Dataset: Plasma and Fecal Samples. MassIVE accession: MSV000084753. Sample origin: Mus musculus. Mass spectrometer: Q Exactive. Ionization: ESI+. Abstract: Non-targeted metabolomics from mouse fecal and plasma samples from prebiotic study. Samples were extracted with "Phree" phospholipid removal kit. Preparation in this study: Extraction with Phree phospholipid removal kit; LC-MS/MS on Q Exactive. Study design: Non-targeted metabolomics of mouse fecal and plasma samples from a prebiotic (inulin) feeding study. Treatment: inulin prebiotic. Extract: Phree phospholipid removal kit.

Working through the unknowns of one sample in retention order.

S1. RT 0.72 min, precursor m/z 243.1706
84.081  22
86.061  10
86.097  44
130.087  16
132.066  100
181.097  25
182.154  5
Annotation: Best ion formula, uncertain: C12H23N2O3+.
Assigned peaks: 84.081 C5H10N+ (C7H13NO3 lost); 86.061 C4H8NO+ (C8H15NO2 lost); 86.097 C5H12N+ (C7H11NO3 lost); 130.087 C6H12NO2+ (C6H11NO lost); 132.066 C5H10NO3+ (C7H13N lost); 181.097 C9H13N2O2+ (C3H10O lost); 182.154 C11H20NO+ (CH3NO2 lost)

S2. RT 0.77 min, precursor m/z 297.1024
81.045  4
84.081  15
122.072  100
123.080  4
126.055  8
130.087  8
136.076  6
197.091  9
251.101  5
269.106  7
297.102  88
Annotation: Best ion formula, uncertain: C12H17N4O3S+. A better scan would help confirm this.
Assigned peaks: 81.045 C4H5N2+; 84.081 C5H10N+; 122.072 C6H8N3+ (C6H9NO3S lost); 126.055 C6H8NO2+ (C6H9N3OS lost); 130.087 C6H12NO2+ (C6H5N3OS lost); 136.076 C8H10NO+ (C4H7N3O2S lost); 269.106 C11H17N4O2S+ (CO lost); 297.102 C12H17N4O3S+ (precursor)

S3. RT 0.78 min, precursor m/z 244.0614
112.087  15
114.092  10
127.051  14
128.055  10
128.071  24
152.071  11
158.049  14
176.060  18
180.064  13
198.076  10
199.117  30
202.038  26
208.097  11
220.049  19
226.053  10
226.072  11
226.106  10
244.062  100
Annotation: Low-mass fragments fit 127.051 C5H7N2O2+.

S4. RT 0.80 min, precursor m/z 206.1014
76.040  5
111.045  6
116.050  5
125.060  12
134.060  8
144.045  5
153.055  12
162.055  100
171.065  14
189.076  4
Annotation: Best ion formula, uncertain: C8H16NO5+. A better scan would help confirm this. Much of the strong signal is not assigned to this ion.

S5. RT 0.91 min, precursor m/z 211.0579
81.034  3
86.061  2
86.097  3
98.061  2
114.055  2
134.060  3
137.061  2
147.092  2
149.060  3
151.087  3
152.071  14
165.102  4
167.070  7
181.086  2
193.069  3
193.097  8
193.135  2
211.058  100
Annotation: Low-mass fragments fit 81.034 C5H5O+.

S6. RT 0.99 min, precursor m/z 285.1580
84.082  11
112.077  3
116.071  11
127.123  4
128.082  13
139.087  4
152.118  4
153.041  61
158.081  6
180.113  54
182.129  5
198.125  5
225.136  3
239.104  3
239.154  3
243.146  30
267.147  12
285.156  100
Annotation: Best ion formula, uncertain: C12H21N4O4+.
Assigned peaks: 84.082 C5H10N+; 112.077 C6H10NO+ (C6H11N3O3 lost); 116.071 C5H10NO2+ (C7H11N3O2 lost); 127.123 C7H15N2+ (C5H6N2O4 lost); 128.082 C5H10N3O+ (C7H11NO3 lost); 139.087 C7H11N2O+ (C5H10N2O3 lost); 152.118 C8H14N3+ (C4H7NO4 lost); 153.041 C5H5N4O2+ (C7H16O2 lost); 158.081 C7H12NO3+ (C5H9N3O lost); 180.113 C9H14N3O+ (C3H7NO3 lost); 182.129 C9H16N3O+ (C3H5NO3 lost); 198.125 C9H16N3O2+ (C3H5NO2 lost); 239.104 C11H15N2O4+ (CH6N2 lost); 243.146 C10H19N4O3+ (C2H2O lost); 267.147 C12H19N4O3+ (H2O lost); 285.156 C12H21N4O4+ (precursor)

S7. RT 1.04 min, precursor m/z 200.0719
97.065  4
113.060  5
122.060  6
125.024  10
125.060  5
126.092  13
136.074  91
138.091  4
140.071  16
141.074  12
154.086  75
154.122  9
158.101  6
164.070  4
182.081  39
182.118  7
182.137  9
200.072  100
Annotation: Low-mass fragments fit 126.092 C7H12NO+.

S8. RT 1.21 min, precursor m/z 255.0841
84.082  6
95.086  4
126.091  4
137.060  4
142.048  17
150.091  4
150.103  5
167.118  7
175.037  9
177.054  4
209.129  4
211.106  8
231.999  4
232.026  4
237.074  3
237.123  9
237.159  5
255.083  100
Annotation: Precursor loses H2O to 237.074. Low-mass fragments fit 95.086 C7H11+.

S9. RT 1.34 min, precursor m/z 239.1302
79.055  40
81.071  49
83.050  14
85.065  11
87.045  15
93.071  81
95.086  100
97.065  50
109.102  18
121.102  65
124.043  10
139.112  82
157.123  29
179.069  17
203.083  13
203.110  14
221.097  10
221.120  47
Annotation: Precursor loses H2O to 221.120, 2 H2O to 203.110. Candidate ion formulas, none certain: C10H23O4S+ (81% of fragment height). If right, neutral C10H22O4S, [M+H]+. If C10H23O4S+: assigned ions: 203.110 C10H19O2S+, 157.123 C9H17O2+, 139.112 C9H15O+, 121.102 C9H13+, 109.102 C8H13+, 97.065 C6H9O+, 95.086 C7H11+, 93.071 C7H9+, 87.045 C4H7O2+, 85.065 C5H9O+, 83.050 C5H7O+, 81.071 C6H9+, 79.055 C6H7+.

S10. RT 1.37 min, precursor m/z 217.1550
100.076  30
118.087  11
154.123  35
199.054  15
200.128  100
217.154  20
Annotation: [M+H]+ of C10H20N2O3; best candidate, uncertain: 2-(5-aminopentanoylamino)-3-methylbutanoic acid, CC(C)C(NC(=O)CCCCN)C(=O)O.
Assigned peaks: 100.076 C5H10NO+ (C5H11NO2 lost); 118.087 C5H12NO2+ (C5H9NO lost); 154.123 C9H16NO+ (CH5NO2 lost); 200.128 C10H18NO3+ (NH3 lost); 217.154 C10H21N2O3+ (precursor)
Structure candidates for C10H20N2O3 [M+H]+, most likely first: 2-(5-aminopentanoylamino)-3-methylbutanoic acid, CC(C)C(NC(=O)CCCCN)C(=O)O: 0.57; 2-(5-aminopentanoylamino)pentanoic acid, CCCC(NC(=O)CCCCN)C(=O)O: 0.05; other: 0.38

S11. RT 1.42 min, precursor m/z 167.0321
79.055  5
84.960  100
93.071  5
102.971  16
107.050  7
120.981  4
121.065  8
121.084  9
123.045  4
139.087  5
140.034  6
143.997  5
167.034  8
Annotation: Best ion formula, uncertain: C6H8NaO4+. The call may need more than this one scan. Much of the strong signal is not assigned to this ion.

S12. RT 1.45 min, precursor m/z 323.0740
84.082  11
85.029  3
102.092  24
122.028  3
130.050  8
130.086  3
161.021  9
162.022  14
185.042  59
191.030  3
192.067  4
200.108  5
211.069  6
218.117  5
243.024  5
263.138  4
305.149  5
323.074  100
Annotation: Precursor loses C6H10O5 to 161.021. Low-mass fragments fit 130.086 C6H12NO2+, 130.050 C5H8NO3+, 102.092 C5H12NO+, 84.082 C5H10N+. Commonly read as 84.082 (lysine or pipecolate immonium), though other structures fit.

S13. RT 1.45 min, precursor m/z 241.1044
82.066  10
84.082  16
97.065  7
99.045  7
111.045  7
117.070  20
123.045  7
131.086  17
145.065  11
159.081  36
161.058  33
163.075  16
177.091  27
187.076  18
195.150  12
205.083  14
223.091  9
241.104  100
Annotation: Precursor loses 2 H2O to 205.083. Low-mass fragments fit 131.086 C10H11+, 117.070 C9H9+, 99.045 C5H7O2+, 97.065 C6H9O+.

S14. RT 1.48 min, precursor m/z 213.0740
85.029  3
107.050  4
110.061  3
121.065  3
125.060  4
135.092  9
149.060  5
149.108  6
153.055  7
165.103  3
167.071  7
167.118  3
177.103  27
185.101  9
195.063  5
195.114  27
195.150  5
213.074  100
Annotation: Precursor loses H2O to 195.063. Low-mass fragments fit 110.061 C6H8NO+, 85.029 C4H5O2+.

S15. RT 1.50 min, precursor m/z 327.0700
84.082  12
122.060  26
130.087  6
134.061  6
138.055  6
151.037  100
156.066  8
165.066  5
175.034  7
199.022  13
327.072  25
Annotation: Low-mass fragments fit 156.066 C7H10NO3+, 122.060 C7H8NO+, 84.082 C5H10N+.

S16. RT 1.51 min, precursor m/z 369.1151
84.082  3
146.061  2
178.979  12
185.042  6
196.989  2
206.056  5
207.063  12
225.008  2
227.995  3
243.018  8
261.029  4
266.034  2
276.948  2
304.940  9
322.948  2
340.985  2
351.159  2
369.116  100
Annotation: Precursor loses C6H10O5 to 207.063. Low-mass fragments fit 84.082 C5H10N+. Commonly read as 84.082 (lysine or pipecolate immonium), though other structures fit.

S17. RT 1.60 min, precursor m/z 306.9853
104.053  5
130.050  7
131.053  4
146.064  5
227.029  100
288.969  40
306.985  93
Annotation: Precursor loses SO3 to 227.029.

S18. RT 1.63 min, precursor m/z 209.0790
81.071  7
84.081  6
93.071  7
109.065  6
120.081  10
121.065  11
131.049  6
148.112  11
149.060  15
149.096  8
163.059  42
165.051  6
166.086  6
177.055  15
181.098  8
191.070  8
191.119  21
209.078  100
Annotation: Low-mass fragments fit 109.065 C7H9O+, 93.071 C7H9+, 81.071 C6H9+.

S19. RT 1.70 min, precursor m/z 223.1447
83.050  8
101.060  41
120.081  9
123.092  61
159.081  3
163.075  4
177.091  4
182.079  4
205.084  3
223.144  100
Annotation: Best ion formula, uncertain: C12H19N2O2+.
Assigned peaks: 83.050 C5H7O+ (C7H12N2O lost); 101.060 C5H9O2+ (C7H10N2 lost); 120.081 C8H10N+ (C4H9NO2 lost); 123.092 C7H11N2+ (C5H8O2 lost); 159.081 C11H11O+ (CH8N2O lost); 163.075 C10H11O2+ (C2H8N2 lost); 177.091 C11H13O2+ (CH6N2 lost); 223.144 C12H19N2O2+ (precursor)

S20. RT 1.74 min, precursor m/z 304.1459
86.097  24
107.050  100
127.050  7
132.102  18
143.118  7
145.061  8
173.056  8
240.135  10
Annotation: Low-mass fragments fit 145.061 C5H9N2O3+, 143.118 C7H15N2O+, 127.050 C5H7N2O2+, 107.050 C7H7O+, 86.097 C5H12N+. Commonly read as 86.097 (leucine or isoleucine immonium), though other structures fit.

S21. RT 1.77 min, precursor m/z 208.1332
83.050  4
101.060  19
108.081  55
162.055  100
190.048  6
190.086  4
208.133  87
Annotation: Best ion formula, uncertain: C12H18NO2+. The call may need more than this one scan.

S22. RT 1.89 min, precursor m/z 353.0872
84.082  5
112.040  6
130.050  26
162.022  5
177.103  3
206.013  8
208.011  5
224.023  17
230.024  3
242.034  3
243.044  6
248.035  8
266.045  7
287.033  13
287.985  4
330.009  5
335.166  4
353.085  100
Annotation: Low-mass fragments fit 130.050 C5H8NO3+, 112.040 C5H6NO2+, 84.082 C5H10N+. Commonly read as 84.082 (lysine or pipecolate immonium), though other structures fit.

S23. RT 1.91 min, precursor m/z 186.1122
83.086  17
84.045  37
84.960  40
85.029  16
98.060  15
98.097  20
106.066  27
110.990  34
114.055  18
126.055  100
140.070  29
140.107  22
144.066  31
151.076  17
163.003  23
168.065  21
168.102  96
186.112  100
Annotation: Ion C9H16NO3+, likely [M+H]+ of C9H15NO3; structure open.
Assigned peaks: 83.086 C6H11+ (C3H5NO3 lost); 84.045 C4H6NO+ (C5H10O2 lost); 85.029 C4H5O2+ (C5H11NO lost); 98.060 C5H8NO+ (C4H8O2 lost); 98.097 C6H12N+ (C3H4O3 lost); 106.066 C7H8N+ (C2H8O3 lost); 114.055 C5H8NO2+ (C4H8O lost); 126.055 C6H8NO2+ (C3H8O lost); 140.070 C7H10NO2+ (C2H6O lost); 140.107 C8H14NO+ (CH2O2 lost); 144.066 C6H10NO3+ (C3H6 lost); 151.076 C9H11O2+ (H2O + NH3 lost); 168.102 C9H14NO2+ (H2O lost); 186.112 C9H16NO3+ (precursor)
Structure candidates for C9H15NO3 [M+H]+, most likely first: N-[(3E)-hept-3-enoyl]glycine, CCCC=CCC(=O)NCC(=O)O: 0.15; other: 0.85

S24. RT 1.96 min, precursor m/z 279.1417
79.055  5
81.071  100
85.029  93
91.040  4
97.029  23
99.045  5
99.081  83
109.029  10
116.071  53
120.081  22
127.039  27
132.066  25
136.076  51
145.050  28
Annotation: Low-mass fragments fit 136.076 C8H10NO+, 132.066 C5H10NO3+, 120.081 C8H10N+, 116.071 C5H10NO2+, 109.029 C6H5O2+, 99.081 C6H11O+, 97.029 C5H5O2+, 85.029 C4H5O2+, 81.071 C6H9+. Commonly read as 136.076 (tyrosine immonium), 120.081 (phenylalanine immonium), though other structures fit.

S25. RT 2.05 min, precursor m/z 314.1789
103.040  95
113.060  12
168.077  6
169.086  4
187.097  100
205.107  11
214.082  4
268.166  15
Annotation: Low-mass fragments fit 113.060 C6H9O2+, 103.040 C4H7O3+.
